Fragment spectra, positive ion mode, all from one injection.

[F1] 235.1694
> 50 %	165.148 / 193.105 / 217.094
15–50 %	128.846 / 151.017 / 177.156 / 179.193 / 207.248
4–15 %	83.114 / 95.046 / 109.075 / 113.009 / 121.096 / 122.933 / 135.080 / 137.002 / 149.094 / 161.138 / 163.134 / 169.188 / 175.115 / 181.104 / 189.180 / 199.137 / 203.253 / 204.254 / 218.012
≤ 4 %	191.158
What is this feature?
Tentative composition C15H23O2+. A better scan would help confirm this. Some main peaks are unassigned, so the spectrum may be mixed. RT = 14.4 min

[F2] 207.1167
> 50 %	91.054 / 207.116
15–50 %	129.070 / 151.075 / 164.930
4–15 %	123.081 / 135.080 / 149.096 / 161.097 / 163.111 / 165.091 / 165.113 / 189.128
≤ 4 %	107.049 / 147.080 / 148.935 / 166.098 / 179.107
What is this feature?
Tentative composition C16H15+. RT = 14.4 min.
Peak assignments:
207.116 = C16H15+ (precursor)
129.070 = C10H9+ (loss of C6H6)
91.054 = C7H7+

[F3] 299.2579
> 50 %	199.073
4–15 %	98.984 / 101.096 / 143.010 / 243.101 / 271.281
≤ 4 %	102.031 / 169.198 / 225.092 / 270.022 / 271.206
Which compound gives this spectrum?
Tentative composition C18H35O3+. Another ion of the same compound would help confirm this. RT = 14.5 min

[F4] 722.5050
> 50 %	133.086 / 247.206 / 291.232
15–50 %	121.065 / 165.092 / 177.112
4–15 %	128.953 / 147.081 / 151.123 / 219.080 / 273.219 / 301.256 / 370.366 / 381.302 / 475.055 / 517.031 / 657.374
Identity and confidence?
Tentatively CCCCCCCCCc1ccc(OCCOCCOCCOCCOCCOCCOCCOCCOCCOCCOCCO)cc1 or a related isomer (C37H68O12, [M+NH4]+). Class: Phenol ethers. RT = 14.5 min.
Possible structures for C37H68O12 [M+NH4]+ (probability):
CCCCCCCCCc1ccc(OCCOCCOCCOCCOCCOCCOCCOCCOCCOCCOCCO)cc1: 39%
CCCCCCC(C)(C)c1ccc(OCCOCCOCCOCCOCCOCCOCCOCCOCCOCCOCCO)cc1: 5%
CCC(C)CCC(CC)c1ccc(OCCOCCOCCOCCOCCOCCOCCOCCOCCOCCOCCO)cc1: 5%
CCCCCC(C)(CC)c1ccc(OCCOCCOCCOCCOCCOCCOCCOCCOCCOCCOCCO)cc1: 4%
something else: 47%
Peak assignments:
291.232 = C19H31O2+
247.206 = C17H27O+
219.080 = C16H11O+
177.112 = C8H17O4+
165.092 = C10H13O2+
147.081 = C10H11O+
133.086 = C6H13O3+
121.065 = C8H9O+

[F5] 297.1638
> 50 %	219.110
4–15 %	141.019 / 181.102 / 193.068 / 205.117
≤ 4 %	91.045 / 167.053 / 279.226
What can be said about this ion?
The ion is C23H21+. A better scan would help confirm this. Some main peaks are unassigned, so the spectrum may be mixed. RT = 14.7 min

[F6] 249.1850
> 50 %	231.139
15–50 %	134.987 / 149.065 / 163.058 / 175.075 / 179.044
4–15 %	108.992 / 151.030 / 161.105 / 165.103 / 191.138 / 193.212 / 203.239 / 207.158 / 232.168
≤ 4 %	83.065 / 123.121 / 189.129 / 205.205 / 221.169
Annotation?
The ion is C16H25O2+. A better scan would help confirm this. Some main peaks are unassigned, so the spectrum may be mixed. RT = 14.7 min

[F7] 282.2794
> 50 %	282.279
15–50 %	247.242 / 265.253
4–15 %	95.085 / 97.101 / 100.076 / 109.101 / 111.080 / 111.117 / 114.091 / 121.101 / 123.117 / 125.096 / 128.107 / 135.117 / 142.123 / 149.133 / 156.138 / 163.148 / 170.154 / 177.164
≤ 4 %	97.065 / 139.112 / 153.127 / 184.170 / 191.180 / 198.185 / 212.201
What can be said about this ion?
A weak lead: FA 18:1 amide, C18H35NO, [M+H]+. RT = 14.8 min.
Peak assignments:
282.279 = C18H36NO+ (precursor)
265.253 = C18H33O+ (loss of NH3)
247.242 = C18H31+ (loss of H2O + NH3)
212.201 = C13H26NO+ (loss of C5H10)
198.185 = C12H24NO+ (loss of C6H12)
184.170 = C11H22NO+ (loss of C7H14)
170.154 = C10H20NO+
156.138 = C9H18NO+
153.127 = C10H17O+
149.133 = C11H17+
142.123 = C8H16NO+
139.112 = C9H15O+
135.117 = C10H15+
128.107 = C7H14NO+
125.096 = C8H13O+
123.117 = C9H15+
121.101 = C9H13+
114.091 = C6H12NO+
111.117 = C8H15+
111.080 = C7H11O+
109.101 = C8H13+
100.076 = C5H10NO+
97.101 = C7H13+
97.065 = C6H9O+
95.085 = C7H11+

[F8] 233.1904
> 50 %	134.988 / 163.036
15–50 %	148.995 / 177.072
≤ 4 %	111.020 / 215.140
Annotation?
The ion is C16H25O+. A better scan would help confirm this. Some main peaks are unassigned, so the spectrum may be mixed. RT = 14.8 min

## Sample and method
Sample origin: Homo sapiens
Instrument: LTQ Orbitrap Velos
Treatment: MERS-CoV expressing RFP infection
Method: lipidomics, positive mode
Time: 0 hours
Material: Calu-3 2B4 cells
Title: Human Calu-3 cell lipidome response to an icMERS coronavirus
